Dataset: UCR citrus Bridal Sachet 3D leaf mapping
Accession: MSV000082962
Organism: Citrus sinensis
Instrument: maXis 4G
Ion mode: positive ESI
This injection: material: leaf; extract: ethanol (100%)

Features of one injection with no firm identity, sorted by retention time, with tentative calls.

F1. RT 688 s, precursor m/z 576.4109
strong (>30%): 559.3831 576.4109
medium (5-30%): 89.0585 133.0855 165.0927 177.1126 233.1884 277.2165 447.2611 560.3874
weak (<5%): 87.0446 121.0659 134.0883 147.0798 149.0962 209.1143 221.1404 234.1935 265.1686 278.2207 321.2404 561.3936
[M+NH4]+ of C30H54O9, probably Anapoe-X-114, CC(C)(C)CC(C)(C)c1ccc(OCCOCCOCCOCCOCCOCCOCCOCCO)cc1.
Annotated peaks: 87.0446 C4H7O2+ | 89.0585 C4H9O2+ from *CCOCCO | 121.0659 C8H9O+ | 133.0855 C6H13O3+ from *CCOCCOCCO | 147.0798 C10H11O+ | 149.0962 C10H13O+ | 177.1126 C8H17O4+ from *CCOCCOCCOCCO | 233.1884 C16H25O+ from *CCOc1ccc(C(C)(C)CC(C)(C)C)cc1 | 277.2165 C18H29O2+ from *CCOCCOc1ccc(C(C)(C)CC(C)(C)C)cc1 | 447.2611 C22H39O9+ from *c1ccc(OCCOCCOCCOCCOCCOCCOCCOCCO)cc1 | 559.3831 C30H55O9+ (loss of NH3) | 576.4109 C30H58NO9+ precursor
Candidates for C30H54O9 [M+NH4]+, with the chance of each: 74% Anapoe-X-114, CC(C)(C)CC(C)(C)c1ccc(OCCOCCOCCOCCOCCOCCOCCOCCO)cc1 | 4% CCCCCCCCc1ccc(OCCOCCOCCOCCOCCOCCOCCOCCO)cc1 | 22% something else

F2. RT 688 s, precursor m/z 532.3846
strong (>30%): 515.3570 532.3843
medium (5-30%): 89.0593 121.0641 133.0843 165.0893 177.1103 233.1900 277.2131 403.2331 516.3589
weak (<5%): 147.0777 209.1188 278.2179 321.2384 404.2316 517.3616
[M+NH4]+ of C28H50O8, probably CC(C)(C)CC(C)(C)c1ccc(OCCOCCOCCOCCOCCOCCOCCO)cc1.
Annotated peaks: 121.0641 C8H9O+ | 165.0893 C10H13O2+ | 233.1900 C16H25O+ from *CCOc1ccc(C(C)(C)CC(C)(C)C)cc1 | 277.2131 C18H29O2+ from *CCOCCOc1ccc(C(C)(C)CC(C)(C)C)cc1 | 403.2331 C20H35O8+ from *c1ccc(OCCOCCOCCOCCOCCOCCOCCO)cc1 | 515.3570 C28H51O8+ (loss of NH3) | 532.3843 C28H54NO8+ precursor
Candidates for C28H50O8 [M+NH4]+, with the chance of each: 76% CC(C)(C)CC(C)(C)c1ccc(OCCOCCOCCOCCOCCOCCOCCO)cc1 | 4% CCCCCC(C)(C)c1ccc(OCCOCCOCCOCCOCCOCCOCCO)cc1 | 20% something else

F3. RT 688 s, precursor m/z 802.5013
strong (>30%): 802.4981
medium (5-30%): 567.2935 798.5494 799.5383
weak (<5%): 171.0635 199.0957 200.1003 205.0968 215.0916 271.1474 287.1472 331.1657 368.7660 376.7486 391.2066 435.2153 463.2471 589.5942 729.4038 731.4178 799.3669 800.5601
Unknown.
